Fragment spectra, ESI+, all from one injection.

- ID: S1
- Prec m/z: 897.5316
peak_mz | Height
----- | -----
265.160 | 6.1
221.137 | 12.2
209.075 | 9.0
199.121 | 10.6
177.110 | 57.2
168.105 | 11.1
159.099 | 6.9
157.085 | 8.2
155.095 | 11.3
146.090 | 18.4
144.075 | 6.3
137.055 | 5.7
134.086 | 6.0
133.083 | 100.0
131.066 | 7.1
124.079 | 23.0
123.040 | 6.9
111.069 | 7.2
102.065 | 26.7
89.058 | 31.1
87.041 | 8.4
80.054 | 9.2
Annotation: By mass alone: 146.090 C5H12N3O2+, 89.058 C4H9O2+. Formula: undetermined. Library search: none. Observed at 5.5 min.

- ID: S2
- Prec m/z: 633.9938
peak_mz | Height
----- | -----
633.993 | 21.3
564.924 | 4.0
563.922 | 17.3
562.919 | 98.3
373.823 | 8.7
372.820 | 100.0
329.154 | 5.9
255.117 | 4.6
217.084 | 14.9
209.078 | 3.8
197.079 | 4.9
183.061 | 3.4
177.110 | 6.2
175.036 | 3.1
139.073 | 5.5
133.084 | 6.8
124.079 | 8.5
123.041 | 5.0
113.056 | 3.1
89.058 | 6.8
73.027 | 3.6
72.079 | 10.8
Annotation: By mass alone: 89.058 C4H9O2+, 72.079 C4H10N+. Formula: undetermined. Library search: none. Observed at 5.8 min.

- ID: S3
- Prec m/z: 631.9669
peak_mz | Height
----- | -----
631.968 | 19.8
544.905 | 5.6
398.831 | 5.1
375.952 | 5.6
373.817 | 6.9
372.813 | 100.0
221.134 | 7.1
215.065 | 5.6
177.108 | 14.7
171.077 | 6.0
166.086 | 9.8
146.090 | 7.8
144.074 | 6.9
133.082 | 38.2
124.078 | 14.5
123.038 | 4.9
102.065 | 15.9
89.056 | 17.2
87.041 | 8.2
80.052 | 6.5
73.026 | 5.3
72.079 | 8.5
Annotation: By mass alone: 146.090 C5H12N3O2+, 72.079 C4H10N+. Formula: undetermined. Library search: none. Observed at 5.6 min.

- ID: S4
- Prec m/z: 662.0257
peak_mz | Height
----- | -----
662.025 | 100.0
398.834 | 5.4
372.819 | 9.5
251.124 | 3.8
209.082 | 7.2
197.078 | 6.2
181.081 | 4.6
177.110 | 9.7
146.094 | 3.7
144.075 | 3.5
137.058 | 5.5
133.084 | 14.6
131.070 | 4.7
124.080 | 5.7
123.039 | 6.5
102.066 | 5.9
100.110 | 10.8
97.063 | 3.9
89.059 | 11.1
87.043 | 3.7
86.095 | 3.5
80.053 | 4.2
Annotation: By mass alone: 146.094 C10H12N+, 131.070 C6H11O3+, 100.110 C6H14N+, 89.059 C4H9O2+, 87.043 C4H7O2+, 86.095 C5H12N+. Formula: undetermined. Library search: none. Observed at 5.7 min.

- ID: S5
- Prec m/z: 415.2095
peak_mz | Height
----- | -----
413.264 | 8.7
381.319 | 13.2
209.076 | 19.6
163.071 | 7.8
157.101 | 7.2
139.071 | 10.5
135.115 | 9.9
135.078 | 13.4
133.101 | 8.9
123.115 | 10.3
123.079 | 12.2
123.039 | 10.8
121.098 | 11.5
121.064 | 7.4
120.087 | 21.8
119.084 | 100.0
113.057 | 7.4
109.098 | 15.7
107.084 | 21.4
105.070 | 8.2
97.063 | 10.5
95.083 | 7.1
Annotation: Ion formula C24H31O6+; adduct and structure open. A better scan would help confirm this. Observed at 6.3 min.
Peaks:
157.101: C12H13+
135.115: C10H15+
135.078: C9H11O+
133.101: C10H13+
123.115: C9H15+
121.064: C8H9O+
119.084: C9H11+
107.084: C8H11+
105.070: C8H9+
97.063: C6H9O+

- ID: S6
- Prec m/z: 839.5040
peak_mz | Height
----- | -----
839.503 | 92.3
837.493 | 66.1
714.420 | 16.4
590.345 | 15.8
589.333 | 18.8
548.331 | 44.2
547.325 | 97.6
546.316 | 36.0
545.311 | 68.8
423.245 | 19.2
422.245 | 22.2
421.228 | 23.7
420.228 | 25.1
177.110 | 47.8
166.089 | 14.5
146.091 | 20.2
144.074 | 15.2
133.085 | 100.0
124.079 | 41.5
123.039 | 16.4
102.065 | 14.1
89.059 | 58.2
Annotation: By mass alone: 144.074 C5H10N3O2+, 89.059 C4H9O2+. Formula: undetermined. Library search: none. Observed at 5.4 min.

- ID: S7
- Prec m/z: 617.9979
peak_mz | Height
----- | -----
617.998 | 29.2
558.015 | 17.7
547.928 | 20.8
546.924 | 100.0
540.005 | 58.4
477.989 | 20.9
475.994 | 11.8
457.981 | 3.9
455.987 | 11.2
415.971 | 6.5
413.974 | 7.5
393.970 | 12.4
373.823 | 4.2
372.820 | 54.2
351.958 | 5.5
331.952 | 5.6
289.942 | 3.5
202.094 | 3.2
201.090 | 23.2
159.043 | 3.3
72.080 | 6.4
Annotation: Reads as inorganic or metal-containing ion. Observed at 6.5 min.

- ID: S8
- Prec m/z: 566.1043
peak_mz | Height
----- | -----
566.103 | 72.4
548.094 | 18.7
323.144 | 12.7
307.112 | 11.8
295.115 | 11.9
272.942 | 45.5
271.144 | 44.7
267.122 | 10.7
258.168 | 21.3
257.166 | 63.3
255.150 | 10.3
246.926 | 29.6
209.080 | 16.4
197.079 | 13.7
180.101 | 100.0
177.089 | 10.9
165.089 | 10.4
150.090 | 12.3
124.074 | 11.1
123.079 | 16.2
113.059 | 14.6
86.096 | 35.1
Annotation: By mass alone: 113.059 C6H9O2+, 86.096 C5H12N+. Formula: undetermined. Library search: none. Observed at 5.4 min.

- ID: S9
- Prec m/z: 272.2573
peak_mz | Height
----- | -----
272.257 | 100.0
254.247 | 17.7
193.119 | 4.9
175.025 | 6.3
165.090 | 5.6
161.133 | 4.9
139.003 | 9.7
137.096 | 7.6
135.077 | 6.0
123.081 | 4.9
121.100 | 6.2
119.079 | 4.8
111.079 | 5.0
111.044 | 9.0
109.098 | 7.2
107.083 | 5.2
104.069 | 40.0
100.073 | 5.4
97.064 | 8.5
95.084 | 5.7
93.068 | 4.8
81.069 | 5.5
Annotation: By mass alone: 104.069 C4H10NO2+. Formula: undetermined. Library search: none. Observed at 5.9 min.

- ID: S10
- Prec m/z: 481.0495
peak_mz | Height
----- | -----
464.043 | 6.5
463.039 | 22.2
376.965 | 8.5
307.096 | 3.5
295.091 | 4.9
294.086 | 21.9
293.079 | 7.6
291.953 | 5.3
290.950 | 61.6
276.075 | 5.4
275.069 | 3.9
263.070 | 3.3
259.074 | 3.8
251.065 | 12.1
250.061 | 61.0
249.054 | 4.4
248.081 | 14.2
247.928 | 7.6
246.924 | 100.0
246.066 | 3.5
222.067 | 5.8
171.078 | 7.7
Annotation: Tentative formulas, best first: C14H19N4O11P2+ (score 0.09, explains 100%). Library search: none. Observed at 6.0 min.

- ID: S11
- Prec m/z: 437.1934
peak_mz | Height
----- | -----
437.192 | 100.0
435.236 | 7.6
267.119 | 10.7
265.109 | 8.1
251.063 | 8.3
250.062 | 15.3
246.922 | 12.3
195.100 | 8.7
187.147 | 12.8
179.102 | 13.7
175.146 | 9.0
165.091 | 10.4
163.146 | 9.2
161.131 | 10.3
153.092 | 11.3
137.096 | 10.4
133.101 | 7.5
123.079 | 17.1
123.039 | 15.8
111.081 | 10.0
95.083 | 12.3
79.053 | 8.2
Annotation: Ion formula probably C24H30NaO6+. A better scan would help confirm this. Observed at 6.3 min.
Peaks:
437.192: precursor
195.100: C11H15O3+
187.147: C14H19+
179.102: C9H16NaO2+
175.146: C13H19+
163.146: C12H19+
161.131: C12H17+
79.053: C6H7+

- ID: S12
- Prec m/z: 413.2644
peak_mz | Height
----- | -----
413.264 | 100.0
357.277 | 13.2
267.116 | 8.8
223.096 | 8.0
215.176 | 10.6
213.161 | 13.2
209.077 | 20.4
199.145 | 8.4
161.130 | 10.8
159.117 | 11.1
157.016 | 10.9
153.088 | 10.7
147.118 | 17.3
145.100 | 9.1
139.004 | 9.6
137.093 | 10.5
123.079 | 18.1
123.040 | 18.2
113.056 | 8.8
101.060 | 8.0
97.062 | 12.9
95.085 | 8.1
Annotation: Ion formula probably C24H38NaO4+. Observed at 6.0 min.
Peaks:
413.264: precursor
223.096: C12H15O4+
153.088: C9H13O2+
145.100: C11H13+
113.056: C4H10NaO2+
101.060: C5H9O2+
97.062: C4H10NaO+
95.085: C7H11+
Chance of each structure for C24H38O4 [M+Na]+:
Apocholic acid, CC(CCC(=O)O)C1CCC2=C3CCC4CC(O)CCC4(C)C3CC(O)C21C (47%)
other (53%)

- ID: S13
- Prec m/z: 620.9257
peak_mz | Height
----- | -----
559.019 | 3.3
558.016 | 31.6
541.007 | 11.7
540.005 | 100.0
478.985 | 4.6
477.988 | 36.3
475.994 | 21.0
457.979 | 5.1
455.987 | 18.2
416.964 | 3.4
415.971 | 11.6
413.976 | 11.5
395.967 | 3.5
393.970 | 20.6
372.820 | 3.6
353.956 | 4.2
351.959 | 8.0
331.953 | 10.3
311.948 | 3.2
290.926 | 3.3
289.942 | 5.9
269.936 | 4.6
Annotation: Reads as inorganic or metal-containing ion. Observed at 6.3 min.

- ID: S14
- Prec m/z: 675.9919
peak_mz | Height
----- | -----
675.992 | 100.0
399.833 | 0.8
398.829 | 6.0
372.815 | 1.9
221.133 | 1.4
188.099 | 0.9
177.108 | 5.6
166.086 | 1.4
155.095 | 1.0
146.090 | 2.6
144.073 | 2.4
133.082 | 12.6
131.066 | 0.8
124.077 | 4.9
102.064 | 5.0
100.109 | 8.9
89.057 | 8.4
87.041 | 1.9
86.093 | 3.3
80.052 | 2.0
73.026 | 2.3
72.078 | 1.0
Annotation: By mass alone: 146.090 C5H12N3O2+, 102.064 C3H8N3O+. Formula: undetermined. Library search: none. Observed at 5.6 min.

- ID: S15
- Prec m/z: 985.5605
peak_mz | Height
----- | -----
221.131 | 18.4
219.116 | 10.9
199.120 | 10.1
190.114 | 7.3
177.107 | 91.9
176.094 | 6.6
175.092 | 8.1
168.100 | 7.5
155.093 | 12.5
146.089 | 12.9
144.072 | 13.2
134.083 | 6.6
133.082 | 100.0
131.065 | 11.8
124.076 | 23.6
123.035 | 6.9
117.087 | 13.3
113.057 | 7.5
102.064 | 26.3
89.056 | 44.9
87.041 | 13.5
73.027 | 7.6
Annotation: By mass alone: 124.076 C7H10NO+, 102.064 C3H8N3O+, 73.027 C3H5O2+. Formula: undetermined. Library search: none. Observed at 5.6 min.

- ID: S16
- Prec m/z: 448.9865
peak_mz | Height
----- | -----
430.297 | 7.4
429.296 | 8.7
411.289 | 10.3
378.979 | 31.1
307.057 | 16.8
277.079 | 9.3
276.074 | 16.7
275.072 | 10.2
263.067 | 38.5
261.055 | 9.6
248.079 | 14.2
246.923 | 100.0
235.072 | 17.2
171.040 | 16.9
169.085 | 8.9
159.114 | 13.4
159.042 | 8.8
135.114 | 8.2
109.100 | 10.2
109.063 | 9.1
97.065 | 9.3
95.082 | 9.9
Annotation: By mass alone: 109.100 C8H13+. Formula: undetermined. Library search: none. Observed at 5.5 min.

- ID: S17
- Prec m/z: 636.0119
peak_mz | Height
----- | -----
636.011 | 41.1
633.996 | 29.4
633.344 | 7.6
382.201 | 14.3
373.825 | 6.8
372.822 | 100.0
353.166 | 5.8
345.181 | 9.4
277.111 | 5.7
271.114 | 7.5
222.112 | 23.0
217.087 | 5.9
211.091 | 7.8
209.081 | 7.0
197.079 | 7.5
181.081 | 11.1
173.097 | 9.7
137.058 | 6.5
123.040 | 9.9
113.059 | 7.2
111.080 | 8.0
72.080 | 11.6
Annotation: By mass alone: 113.059 C6H9O2+, 111.080 C7H11O+, 72.080 C4H10N+. Formula: undetermined. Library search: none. Observed at 5.4 min.

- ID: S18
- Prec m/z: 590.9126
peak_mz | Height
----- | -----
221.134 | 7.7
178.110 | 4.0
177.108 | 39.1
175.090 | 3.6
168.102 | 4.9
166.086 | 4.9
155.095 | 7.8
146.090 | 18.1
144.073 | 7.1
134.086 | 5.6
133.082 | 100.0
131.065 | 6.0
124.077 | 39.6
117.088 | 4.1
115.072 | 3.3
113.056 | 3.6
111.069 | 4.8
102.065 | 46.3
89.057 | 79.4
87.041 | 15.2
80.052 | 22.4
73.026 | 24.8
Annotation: By mass alone: 146.090 C5H12N3O2+, 102.065 C3H8N3O+. Formula: undetermined. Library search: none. Observed at 5.6 min.

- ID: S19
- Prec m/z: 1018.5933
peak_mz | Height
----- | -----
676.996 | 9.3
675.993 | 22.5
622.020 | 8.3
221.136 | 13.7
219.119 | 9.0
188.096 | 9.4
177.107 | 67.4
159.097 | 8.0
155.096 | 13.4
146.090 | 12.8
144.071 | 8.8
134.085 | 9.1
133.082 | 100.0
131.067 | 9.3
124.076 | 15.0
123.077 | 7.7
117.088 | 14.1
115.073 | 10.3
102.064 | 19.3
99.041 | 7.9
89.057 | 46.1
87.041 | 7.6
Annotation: By mass alone: 146.090 C5H12N3O2+, 102.064 C3H8N3O+. Formula: undetermined. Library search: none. Observed at 5.6 min.

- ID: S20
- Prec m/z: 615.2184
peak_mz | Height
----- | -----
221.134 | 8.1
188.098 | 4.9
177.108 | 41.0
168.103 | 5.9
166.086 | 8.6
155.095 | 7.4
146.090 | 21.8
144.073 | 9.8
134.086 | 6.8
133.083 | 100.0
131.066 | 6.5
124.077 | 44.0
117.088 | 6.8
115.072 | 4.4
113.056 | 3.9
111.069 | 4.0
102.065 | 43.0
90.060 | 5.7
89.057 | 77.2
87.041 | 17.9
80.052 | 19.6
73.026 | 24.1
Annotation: By mass alone: 166.086 C9H12NO2+, 146.090 C5H12N3O2+. Formula: undetermined. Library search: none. Observed at 5.6 min.

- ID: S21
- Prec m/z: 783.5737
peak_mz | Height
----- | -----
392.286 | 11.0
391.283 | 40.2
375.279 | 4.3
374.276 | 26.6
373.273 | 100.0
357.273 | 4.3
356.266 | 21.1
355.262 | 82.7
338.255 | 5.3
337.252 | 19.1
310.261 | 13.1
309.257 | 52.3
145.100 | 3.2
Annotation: Tentatively CC(CCC(=O)O)C1CCC2C3C(O)CC4CC(OC(=O)CCC(C)C5CCC6C7C(O)CC8CC(O)CCC8(C)C7CC(O)C56C)CCC4(C)C3CCC12C or a related isomer (C48H78O8, [M+H]+). A better scan would help confirm this. Observed at 6.1 min.
Peaks:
391.283: C24H39O4+
373.273: C24H37O3+
357.273: C24H37O2+
355.262: C24H35O2+
309.257: C23H33+
Chance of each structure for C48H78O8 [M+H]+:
CC(CCC(=O)O)C1CCC2C3C(O)CC4CC(OC(=O)CCC(C)C5CCC6C7C(O)CC8CC(O)CCC8(C)C7CC(O)C56C)CCC4(C)C3CCC12C (27%)
CC(CCC(=O)OC1CCC2(C)C(C1)CC(O)C1C2CC(O)C2(C)C(C(C)CCC(=O)O)CCC12)C1CCC2C3CCC4CC(O)CCC4(C)C3CC(O)C12C (7%)
CC(CCC(=O)OC1CCC2(C)C(C1)CC(O)C1C2CC(O)C2(C)C(C(C)CCC(=O)O)CCC12)C1CCC2C3C(O)CC4CC(O)CCC4(C)C3CCC12C (5%)
other (61%)

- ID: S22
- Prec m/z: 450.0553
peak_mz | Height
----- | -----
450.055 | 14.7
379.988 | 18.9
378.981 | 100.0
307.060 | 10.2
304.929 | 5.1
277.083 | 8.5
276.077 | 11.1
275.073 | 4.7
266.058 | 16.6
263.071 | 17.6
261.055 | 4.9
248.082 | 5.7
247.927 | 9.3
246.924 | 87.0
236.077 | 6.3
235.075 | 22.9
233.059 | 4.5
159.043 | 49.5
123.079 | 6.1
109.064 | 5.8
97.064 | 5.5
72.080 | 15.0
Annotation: By mass alone: 109.064 C7H9O+, 72.080 C4H10N+. Formula: undetermined. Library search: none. Observed at 5.4 min.

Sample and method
Species named by the depositors: Homo sapiens
Instrument: maXis
Study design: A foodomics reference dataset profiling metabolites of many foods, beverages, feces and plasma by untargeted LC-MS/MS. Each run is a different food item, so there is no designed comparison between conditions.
Extract: ethanol
Method: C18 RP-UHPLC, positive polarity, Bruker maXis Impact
Dataset: CIAO C18-LC-MS/MS Positive Polarity
Accession: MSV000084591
